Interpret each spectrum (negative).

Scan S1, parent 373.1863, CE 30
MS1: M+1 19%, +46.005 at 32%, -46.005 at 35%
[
52.950 / 29
57.034 / 24 (C3H5O-)
59.014 / 100 (C2H3O2-)
61.988 / 60
87.008 / 27 (C3H3O3-)
90.016 / 26
135.906 / 21
]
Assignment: Ion formula probably C18H29O8-. This scan alone may not settle the call. Retention time: 20.2 min.

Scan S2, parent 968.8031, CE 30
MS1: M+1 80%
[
253.217 / 100 (C16H29O2-)
255.232 / 10 (C16H31O2-)
267.232 / 49 (C17H31O2-)
281.250 / 36
968.801 / 52 (C57H111NO8P- precursor)
]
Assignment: Tentatively the lipid PE 52:1 (C57H112NO8P, [M-H]-). Retention time: 20.2 min.

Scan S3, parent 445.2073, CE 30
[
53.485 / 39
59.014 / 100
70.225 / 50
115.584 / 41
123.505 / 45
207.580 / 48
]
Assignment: Ion formula probably C21H33O10-. This ion alone may not settle the call. Some main peaks are unassigned, so the spectrum may be mixed. The spectrum may be mixed. Retention time: 20.2 min.

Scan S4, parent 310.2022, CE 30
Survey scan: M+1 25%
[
60.672 / 18
98.025 / 100 (C4H4NO2-)
197.418 / 21
223.211 / 19
228.979 / 19
]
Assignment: Ion formula probably C17H28NO4-. Retention time: 20.2 min.

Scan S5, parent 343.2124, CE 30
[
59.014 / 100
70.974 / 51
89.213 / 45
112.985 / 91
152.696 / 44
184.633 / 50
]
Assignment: Ion formula probably C18H31O6-. Some main peaks are unassigned, so the spectrum may be mixed. The spectrum may be mixed. Retention time: 20.2 min.

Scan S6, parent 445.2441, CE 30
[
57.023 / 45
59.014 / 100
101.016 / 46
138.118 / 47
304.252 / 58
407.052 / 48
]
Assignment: Ion formula probably C22H37O9-. This ion alone may not settle the call. Some main peaks are unassigned, so the spectrum may be mixed. The spectrum may be mixed. Retention time: 20.2 min.

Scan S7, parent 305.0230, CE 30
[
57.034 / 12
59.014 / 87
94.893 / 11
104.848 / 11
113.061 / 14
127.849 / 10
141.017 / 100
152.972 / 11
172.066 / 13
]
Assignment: Likely salt cluster ion: C8H12O8Na3-. The spectrum may be mixed. Retention time: 20.2 min.

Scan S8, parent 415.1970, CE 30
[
59.014 / 100 (C2H3O2-)
62.765 / 19
65.507 / 23
73.791 / 26
87.009 / 42 (C3H3O3-)
150.344 / 20
160.710 / 21
244.975 / 23
]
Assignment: The ion is C20H31O9-. The spectrum may be mixed. Retention time: 20.2 min.

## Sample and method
Organism or sample type: Caenorhabditis elegans
Mass spectrometer: Thermo Orbitrap ID-X Tribrid
Material: whole worms (day 1 adults)
Medium: NGM plates with OP50, 51 mM NaCl
Method: negative mode lipidomics, C18
Time: day 1 adult
Genotype: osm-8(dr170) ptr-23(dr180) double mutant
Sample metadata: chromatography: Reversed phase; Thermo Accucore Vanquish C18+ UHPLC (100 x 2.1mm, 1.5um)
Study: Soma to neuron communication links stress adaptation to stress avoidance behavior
